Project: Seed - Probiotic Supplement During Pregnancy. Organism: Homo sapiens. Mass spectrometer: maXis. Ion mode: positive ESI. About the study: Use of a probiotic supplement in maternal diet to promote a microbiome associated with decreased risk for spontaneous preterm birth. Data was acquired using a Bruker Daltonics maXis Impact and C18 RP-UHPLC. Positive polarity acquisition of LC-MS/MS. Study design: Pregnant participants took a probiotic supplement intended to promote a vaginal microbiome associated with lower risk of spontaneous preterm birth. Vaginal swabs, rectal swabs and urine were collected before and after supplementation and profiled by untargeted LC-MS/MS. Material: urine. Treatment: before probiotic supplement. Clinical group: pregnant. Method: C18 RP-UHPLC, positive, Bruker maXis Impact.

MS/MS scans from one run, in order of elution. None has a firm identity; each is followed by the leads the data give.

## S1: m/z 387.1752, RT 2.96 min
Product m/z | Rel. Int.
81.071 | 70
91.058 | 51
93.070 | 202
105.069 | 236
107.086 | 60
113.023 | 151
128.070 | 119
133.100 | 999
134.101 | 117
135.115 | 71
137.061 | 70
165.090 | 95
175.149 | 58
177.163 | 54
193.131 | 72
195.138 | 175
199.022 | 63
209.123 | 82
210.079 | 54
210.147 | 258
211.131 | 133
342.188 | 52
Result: Fragments with one fitting formula: 133.100 C10H13+, 113.023 C5H5O3+, 107.086 C8H11+, 105.069 C8H9+, 93.070 C7H9+.

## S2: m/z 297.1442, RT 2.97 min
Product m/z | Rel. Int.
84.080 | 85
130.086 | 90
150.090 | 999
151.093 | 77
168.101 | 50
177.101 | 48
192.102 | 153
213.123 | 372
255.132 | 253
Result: Mass differences fit C2H2O to 255.132. Fragments: 213.123 C10H17N2O3+, 150.090 C9H12NO+. C14H21N2O5+; most likely C14H20N2O5 as [M+H]+. No structure assigned. Class: Carboxylic acids and derivatives. (p = 0.83)

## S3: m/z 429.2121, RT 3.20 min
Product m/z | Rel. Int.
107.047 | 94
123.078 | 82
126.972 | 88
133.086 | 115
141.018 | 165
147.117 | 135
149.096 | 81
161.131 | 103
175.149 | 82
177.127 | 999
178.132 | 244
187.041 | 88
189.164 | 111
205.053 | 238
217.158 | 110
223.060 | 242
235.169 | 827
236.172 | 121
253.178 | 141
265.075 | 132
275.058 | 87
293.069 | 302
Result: Assigned ions: 235.169 C15H23O2+, 223.060 C11H11O5+, 177.127 C12H17O+, 141.018 C6H5O4+. Ion formula probably C21H33O9+. (p = 0.71)

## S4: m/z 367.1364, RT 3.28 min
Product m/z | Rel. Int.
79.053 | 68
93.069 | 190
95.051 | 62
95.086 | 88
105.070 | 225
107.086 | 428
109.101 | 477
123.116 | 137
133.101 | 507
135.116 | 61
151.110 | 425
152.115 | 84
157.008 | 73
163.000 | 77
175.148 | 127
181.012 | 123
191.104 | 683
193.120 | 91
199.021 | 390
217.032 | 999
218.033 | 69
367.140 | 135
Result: Mass differences fit C6H8O6 to 191.104. Fragment formulas: 217.032 C6H10NaO7+, 199.021 C6H8NaO6+, 191.104 C10H16NaO2+, 133.101 C10H13+, 109.101 C8H13+, 107.086 C8H11+. Ion formula probably C16H24NaO8+. (p = 0.82)

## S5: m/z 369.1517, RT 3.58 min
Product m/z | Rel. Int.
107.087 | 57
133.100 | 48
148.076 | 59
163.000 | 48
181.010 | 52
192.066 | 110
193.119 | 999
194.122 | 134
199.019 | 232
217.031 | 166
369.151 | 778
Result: Mass differences fit C6H8O6 to 193.119. Ion formula probably C16H26NaO8+. A better scan would help confirm this. (p = 0.87)

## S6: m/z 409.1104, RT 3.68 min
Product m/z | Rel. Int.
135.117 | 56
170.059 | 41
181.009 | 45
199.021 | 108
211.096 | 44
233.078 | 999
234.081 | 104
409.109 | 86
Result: Mass differences fit C6H8O6 to 233.078. Main product ions: 233.078 C11H14NaO4+, 211.096 C11H15O4+, 199.021 C6H8NaO6+, 135.117 C10H15+. C17H22NaO10+; most likely C17H22O10 as [M+Na]+. No structure assigned. (p = 0.74)

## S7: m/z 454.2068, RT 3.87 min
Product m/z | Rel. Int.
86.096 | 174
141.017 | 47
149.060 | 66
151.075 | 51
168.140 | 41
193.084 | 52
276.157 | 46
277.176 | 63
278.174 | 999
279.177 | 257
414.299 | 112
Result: Mass differences fit C6H8O6 to 278.174. C22H32NO9+; most likely C22H31NO9 as [M+H]+. No structure assigned. Class: Organooxygen compounds. A better scan would help confirm this. (p = 0.88).
Possible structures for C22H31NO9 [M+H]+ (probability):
- O=C(O)C1OC(Oc2cc(CCCCC(=O)N3CCCCC3)ccc2O)C(O)C(O)C1O (in silico) 7%
- O=C(O)C1OC(Oc2ccc(CCCCC(=O)N3CCCCC3)cc2O)C(O)C(O)C1O (in silico) 6%
- not listed 87%

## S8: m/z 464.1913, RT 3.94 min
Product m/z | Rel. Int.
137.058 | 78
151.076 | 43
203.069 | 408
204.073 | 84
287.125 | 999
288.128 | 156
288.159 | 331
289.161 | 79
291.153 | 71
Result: Mass differences fit C6H8O6 to 288.159. Ion formula C23H30NO9+; adduct and structure open. A better scan would help confirm this. Much of the strong signal is not assigned to this ion.

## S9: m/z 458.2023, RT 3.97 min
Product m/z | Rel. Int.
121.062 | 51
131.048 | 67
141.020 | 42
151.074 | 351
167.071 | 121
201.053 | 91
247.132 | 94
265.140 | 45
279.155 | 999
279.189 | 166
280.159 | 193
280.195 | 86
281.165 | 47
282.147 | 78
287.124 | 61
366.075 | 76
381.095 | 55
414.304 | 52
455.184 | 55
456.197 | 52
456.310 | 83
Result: Ion formula probably C21H32NO10+. A better scan would help confirm this. Much of the strong signal is not assigned to this ion.

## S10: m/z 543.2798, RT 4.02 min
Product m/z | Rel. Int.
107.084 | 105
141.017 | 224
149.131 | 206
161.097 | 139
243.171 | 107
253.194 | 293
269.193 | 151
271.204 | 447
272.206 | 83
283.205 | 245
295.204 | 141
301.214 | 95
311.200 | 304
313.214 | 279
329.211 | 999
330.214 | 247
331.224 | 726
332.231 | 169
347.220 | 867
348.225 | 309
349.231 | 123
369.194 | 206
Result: Fragment formulas: 347.220 C21H31O4+, 331.224 C21H31O3+, 329.211 C21H29O3+. C27H43O11+; most likely C27H42O11 as [M+H]+. No structure assigned. (p = 0.73).
Possible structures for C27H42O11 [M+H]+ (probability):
- Cortolone-3-glucuronide, CC12CC(OC3OC(C(=O)O)C(O)C(O)C3O)CCC1CCC1C2C(=O)CC2(C)C1CCC2(O)C(O)CO 27%
- CC12CCC(O)CC1CCC1C2C(O)CC2(C)C1CCC2(O)C(=O)COC1OC(C(=O)O)C(O)C(O)C1O 10%
- CC12CCC(OC3OC(C(=O)O)C(O)C(O)C3O)CC1CCC1C2C(=O)CC2(C)C1CCC2(O)C(O)CO 9%
- CC12CCC(O)CC1CCC1C2C(=O)CC2(C)C1CCC2(OC(=O)C(O)C(O)C(O)C(O)CO)C(=O)CO 5%
- not listed 49%

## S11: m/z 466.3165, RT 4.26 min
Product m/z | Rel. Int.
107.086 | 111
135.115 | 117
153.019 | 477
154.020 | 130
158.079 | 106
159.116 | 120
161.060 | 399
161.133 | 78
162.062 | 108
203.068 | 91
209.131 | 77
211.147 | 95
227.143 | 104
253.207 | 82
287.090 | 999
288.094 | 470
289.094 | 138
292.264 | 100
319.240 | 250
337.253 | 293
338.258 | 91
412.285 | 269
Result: Mass differences fit 3 H2O to 412.285. Assigned ions: 412.285 C26H38NO3+, 319.240 C24H31+, 161.060 C10H9O2+, 153.019 C7H5O4+. Ion formula probably C26H44NO6+. Much of the strong signal is not assigned to this ion.

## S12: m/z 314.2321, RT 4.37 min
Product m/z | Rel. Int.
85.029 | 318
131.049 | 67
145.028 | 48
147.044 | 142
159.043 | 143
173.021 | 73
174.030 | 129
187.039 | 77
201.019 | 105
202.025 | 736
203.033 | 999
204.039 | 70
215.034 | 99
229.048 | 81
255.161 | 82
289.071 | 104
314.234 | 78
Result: Ion formula C17H32NO4+; adduct and structure open. A better scan would help confirm this. Much of the strong signal is not assigned to this ion.

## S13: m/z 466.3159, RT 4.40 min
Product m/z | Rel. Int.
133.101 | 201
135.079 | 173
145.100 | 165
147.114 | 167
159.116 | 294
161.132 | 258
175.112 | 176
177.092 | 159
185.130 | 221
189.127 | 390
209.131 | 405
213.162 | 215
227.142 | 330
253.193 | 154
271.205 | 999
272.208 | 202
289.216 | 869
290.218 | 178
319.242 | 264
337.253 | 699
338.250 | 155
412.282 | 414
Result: Mass differences fit 3 H2O to 412.282. Fragment formulas: 412.282 C26H38NO3+, 337.253 C24H33O+, 289.216 C19H29O2+, 271.205 C19H27O+, 209.131 C16H17+, 189.127 C13H17O+. [M+H]+ of C26H43NO6; probably glycocholic acid, CC(CCC(=O)NCC(=O)O)C1CCC2C3C(O)CC4CC(O)CCC4(C)C3CC(O)C12C or a near isomer. Class: Steroids and steroid derivatives. (p = 0.84)

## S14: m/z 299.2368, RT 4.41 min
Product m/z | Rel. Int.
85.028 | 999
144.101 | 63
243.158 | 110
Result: Ion formula C21H31O+; adduct and structure open. A better scan would help confirm this. Much of the strong signal is not assigned to this ion.

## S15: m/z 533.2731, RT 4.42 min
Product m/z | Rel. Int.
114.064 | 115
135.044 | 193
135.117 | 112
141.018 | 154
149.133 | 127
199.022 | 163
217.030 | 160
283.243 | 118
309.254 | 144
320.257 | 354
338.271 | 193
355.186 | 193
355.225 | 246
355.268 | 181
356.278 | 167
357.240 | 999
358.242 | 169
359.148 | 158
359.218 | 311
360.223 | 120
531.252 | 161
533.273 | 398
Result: Mass differences fit C6H8O6 to 357.240. C27H42NaO9+; most likely C27H42O9 as [M+Na]+. No structure assigned. Class: Steroids and steroid derivatives. A better scan would help confirm this. (p = 0.80).
Possible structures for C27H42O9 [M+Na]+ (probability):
- 17alpha-hydroxypregnanolone glucuronide, CC(=O)C1(O)CCC2C3CCC4CC(OC5OC(C(=O)O)C(O)C(O)C5O)CCC4(C)C3CCC21C 6%
- CC12CCC(O)CC1CCC1C2CCC2(C)C(C(=O)COC3OC(C(=O)O)C(O)C(O)C3O)CCC12 4%
- not listed 90%
